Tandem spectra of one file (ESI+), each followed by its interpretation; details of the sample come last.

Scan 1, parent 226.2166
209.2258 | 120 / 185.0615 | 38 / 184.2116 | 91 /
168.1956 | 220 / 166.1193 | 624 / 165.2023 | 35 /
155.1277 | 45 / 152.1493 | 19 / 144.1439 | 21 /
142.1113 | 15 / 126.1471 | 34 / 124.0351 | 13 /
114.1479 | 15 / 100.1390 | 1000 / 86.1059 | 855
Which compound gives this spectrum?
Tentative composition C14H28NO+. A better scan would help confirm this. Eluted at 1369 s.

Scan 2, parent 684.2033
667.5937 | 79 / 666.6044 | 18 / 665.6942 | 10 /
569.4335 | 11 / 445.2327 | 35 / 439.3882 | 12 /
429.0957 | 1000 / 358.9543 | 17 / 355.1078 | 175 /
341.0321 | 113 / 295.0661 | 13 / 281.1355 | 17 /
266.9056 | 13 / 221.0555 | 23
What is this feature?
Likely siloxane background ion. A better scan would help confirm this. Confidence 0.93. Eluted at 1301 s.

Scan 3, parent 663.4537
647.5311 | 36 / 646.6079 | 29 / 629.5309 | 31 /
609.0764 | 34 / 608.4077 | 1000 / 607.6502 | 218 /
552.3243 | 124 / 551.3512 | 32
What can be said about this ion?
Ion formula C42H64O4P+; adduct and structure open. A better scan would help confirm this. Some main peaks are unassigned, so the spectrum may be mixed. Eluted at 1274 s.

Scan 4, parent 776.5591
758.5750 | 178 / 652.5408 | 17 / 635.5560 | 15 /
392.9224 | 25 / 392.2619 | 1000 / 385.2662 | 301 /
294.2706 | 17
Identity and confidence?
Tentative composition C45H79NO7P+. A better scan would help confirm this. Eluted at 1277 s.

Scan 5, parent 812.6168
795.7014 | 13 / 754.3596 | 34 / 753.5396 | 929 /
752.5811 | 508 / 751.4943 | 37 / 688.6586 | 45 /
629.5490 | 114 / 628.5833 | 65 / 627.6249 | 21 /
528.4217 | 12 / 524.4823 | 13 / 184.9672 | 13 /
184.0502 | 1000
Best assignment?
Tentative composition C46H87NO8P+. Eluted at 1303 s.

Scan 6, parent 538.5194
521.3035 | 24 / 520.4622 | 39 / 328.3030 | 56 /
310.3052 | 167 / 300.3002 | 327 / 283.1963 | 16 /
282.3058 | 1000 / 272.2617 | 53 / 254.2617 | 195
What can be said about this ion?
Tentative composition C34H68NO3+. Eluted at 1336 s.

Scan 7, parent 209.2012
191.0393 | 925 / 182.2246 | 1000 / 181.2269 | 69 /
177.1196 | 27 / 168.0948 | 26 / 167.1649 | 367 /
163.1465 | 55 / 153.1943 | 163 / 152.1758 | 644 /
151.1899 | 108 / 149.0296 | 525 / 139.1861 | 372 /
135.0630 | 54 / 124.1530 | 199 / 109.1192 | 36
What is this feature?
Ion formula C13H25N2+; adduct and structure open. A better scan would help confirm this. Eluted at 1284 s.

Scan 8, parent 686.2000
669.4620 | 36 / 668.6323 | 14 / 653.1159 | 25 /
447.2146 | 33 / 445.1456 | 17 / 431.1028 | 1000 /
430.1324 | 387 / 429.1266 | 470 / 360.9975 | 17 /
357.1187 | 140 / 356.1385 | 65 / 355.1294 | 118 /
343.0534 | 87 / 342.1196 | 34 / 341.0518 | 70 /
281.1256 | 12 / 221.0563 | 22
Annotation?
Likely siloxane background ion. A better scan would help confirm this. Confidence 0.93. Eluted at 1294 s.

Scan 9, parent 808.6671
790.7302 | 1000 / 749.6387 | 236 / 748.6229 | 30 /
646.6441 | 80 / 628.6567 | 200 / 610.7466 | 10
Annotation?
Ion formula C48H90NO8+; adduct and structure open. A better scan would help confirm this. Some main peaks are unassigned, so the spectrum may be mixed. Eluted at 1342 s.

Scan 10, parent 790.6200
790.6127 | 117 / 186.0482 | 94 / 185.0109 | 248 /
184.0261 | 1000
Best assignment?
Tentative composition C47H84NO8+. A better scan would help confirm this. Some main peaks are unassigned, so the spectrum may be mixed. Eluted at 1308 s.

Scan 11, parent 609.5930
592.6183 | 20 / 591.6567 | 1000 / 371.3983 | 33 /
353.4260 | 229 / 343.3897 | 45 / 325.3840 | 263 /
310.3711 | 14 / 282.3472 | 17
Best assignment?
Ion formula C38H77N2O3+; adduct and structure open. A better scan would help confirm this. Some main peaks are unassigned, so the spectrum may be mixed. Eluted at 1328 s.

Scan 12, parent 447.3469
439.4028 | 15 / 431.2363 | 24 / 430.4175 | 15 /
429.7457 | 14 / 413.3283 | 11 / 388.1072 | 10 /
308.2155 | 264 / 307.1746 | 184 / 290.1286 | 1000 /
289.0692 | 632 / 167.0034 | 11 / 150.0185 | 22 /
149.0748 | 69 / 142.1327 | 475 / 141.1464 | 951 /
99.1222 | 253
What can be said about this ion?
Tentative composition C28H47O4+. A better scan would help confirm this. Some main peaks are unassigned, so the spectrum may be mixed. Eluted at 1362 s.

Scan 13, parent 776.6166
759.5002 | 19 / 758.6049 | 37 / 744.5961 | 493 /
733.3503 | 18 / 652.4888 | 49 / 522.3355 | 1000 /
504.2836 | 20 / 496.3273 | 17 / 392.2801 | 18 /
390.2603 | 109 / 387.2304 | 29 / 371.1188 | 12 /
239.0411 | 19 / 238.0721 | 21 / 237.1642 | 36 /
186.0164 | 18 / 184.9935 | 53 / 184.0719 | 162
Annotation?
Tentative composition C43H87NO8P+. Eluted at 1251 s.

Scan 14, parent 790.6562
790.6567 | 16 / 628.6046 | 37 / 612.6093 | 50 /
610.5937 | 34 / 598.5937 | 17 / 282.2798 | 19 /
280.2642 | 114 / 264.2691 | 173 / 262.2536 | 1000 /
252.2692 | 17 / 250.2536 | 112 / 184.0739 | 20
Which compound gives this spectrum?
Tentatively the lipid HexCer 42:3;O2 (C48H89NO8, [M+H-H2O]+). Confidence 0.57. Eluted at 1342 s.
Peaks:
- 250.2536 C17H32N+
- 262.2536 C18H32N+
- 264.2691 C18H34N+
- 280.2642 C18H34NO+
- 612.6093 C42H78NO+
- 790.6567 C48H88NO7+ precursor

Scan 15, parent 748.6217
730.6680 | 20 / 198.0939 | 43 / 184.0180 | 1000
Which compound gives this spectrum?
Tentative composition C42H87NO7P+. A better scan would help confirm this. Some main peaks are unassigned, so the spectrum may be mixed. Eluted at 1359 s.

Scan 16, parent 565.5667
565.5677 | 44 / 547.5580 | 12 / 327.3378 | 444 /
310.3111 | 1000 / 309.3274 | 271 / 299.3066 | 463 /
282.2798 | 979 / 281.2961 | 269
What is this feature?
Likely N-[2-(hexadecanoylamino)ethyl]octadecanamide, CCCCCCCCCCCCCCCCCC(=O)NCCNC(=O)CCCCCCCCCCCCCCC or a close isomer (C36H72N2O2, [M+H]+). Class: Fatty Acyls. Confidence 0.73. Eluted at 1360 s.
Possible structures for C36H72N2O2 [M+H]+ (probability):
- 73% N-[2-(hexadecanoylamino)ethyl]octadecanamide, CCCCCCCCCCCCCCCCCC(=O)NCCNC(=O)CCCCCCCCCCCCCCC
- 27% not listed
Peaks:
- 281.2961 C18H37N2+
- 282.2798 C18H36NO+
- 299.3066 C18H39N2O+
- 309.3274 C20H41N2+
- 310.3111 C20H40NO+
- 327.3378 C20H43N2O+
- 565.5677 C36H73N2O2+ precursor

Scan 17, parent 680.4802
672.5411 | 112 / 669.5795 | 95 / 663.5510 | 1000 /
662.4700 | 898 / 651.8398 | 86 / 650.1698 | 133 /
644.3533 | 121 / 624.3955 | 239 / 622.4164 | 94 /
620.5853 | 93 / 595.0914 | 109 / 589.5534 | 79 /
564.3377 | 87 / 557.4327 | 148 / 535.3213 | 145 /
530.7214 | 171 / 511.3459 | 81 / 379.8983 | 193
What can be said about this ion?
Tentative composition C42H67NO4P+. This ion alone may not settle the call. Eluted at 1258 s.

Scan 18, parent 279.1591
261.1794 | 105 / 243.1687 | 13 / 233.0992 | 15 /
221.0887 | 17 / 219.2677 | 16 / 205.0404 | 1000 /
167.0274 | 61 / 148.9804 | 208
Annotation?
Ion formula C16H23O4+; adduct and structure open. A better scan would help confirm this. Some main peaks are unassigned, so the spectrum may be mixed. Eluted at 1261 s.

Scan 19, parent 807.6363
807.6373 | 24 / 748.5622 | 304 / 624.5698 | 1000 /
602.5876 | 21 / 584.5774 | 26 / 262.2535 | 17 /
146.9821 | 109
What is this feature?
Tentatively the lipid SM 40:2;O2 (C45H89N2O6P, [M+Na]+). Confidence 0.51. Eluted at 1328 s.
Peaks:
- 146.9821 C2H5NaO4P+
- 624.5698 C40H75NNaO2+
- 748.5622 C42H80NNaO6P+ loss of C3H9N
- 807.6373 C45H89N2NaO6P+ precursor

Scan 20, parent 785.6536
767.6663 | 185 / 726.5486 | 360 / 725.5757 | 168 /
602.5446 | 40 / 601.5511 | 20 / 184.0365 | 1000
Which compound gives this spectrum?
Probably SM 40:2;O2, C45H89N2O6P, as [M+H]+. A better scan would help confirm this. Confidence 0.81. Eluted at 1308 s.
Peaks:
- 184.0365 C4H11NO5P+

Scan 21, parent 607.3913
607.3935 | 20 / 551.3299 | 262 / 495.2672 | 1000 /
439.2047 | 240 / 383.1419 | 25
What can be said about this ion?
Likely formula C38H55O4P ([M+H]+, ion C38H56O4P+). Class: Organic phosphoric acids and derivatives. Confidence 0.88. Eluted at 1255 s.
Possible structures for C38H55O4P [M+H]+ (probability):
- 16% CC(C)(C)c1ccc(OP(=O)(Oc2ccc(C(C)(C)C)cc2C(C)(C)C)Oc2ccc(C(C)(C)C)cc2C(C)(C)C)cc1 (in silico)
- 4% (2-tert-butylphenyl) bis(2,4-ditert-butylphenyl) phosphate, CC(C)(C)c1ccc(OP(=O)(Oc2ccccc2C(C)(C)C)Oc2ccc(C(C)(C)C)cc2C(C)(C)C)c(C(C)(C)C)c1
- 80% not listed
Peaks:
- 439.2047 C26H32O4P+
- 495.2672 C30H40O4P+
- 551.3299 C34H48O4P+ loss of C4H8
- 607.3935 C38H56O4P+ precursor

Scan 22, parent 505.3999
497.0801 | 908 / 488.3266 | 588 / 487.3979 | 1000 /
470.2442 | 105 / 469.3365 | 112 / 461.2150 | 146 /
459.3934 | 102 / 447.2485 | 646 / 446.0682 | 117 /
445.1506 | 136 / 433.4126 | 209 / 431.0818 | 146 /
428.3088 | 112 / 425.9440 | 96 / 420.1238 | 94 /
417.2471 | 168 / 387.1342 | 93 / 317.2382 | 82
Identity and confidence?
Tentative composition C30H53N2O4+. A better scan would help confirm this. Eluted at 1299 s.

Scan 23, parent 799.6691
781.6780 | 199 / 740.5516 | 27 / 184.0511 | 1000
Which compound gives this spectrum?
Tentative composition C46H92N2O6P+. A better scan would help confirm this. Eluted at 1346 s.

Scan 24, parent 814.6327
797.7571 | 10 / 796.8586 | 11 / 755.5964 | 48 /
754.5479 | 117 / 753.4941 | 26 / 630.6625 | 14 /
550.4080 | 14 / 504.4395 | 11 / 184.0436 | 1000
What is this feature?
Tentative composition C46H89NO8P+. Confidence 0.63. Eluted at 1314 s.
Peaks:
- 755.5964 C44H84O7P+ loss of C2H5NO

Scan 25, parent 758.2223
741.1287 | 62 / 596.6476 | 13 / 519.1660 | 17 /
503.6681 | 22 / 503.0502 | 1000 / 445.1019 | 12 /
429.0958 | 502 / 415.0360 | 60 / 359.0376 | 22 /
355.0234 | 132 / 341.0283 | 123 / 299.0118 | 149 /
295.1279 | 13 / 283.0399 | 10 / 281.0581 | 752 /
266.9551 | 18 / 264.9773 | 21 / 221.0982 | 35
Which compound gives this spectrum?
Likely siloxane background ion. A better scan would help confirm this. Confidence 0.93. Eluted at 1357 s.

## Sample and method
Species: Homo sapiens
MS platform: LTQ Velos ETD
Sample: clinical group: reference population, no known metabolic disease; material: cerebrospinal fluid; method: LC-MS/MS lipidomics, positive mode
Dataset: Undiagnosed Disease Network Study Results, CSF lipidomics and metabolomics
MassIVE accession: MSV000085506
